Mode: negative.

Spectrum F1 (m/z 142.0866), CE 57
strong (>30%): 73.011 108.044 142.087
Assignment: The ion is C7H12NO2-. A better scan would help confirm this. RT = 0.6 min

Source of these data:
MS platform: Thermo Q Exactive HF hybrid Orbitrap
Material: bacterial growth medium
Dose: 20 µM
Run type: medium control
Medium: Brain Heart Infusion
Treatment: Moclobemide
Sample: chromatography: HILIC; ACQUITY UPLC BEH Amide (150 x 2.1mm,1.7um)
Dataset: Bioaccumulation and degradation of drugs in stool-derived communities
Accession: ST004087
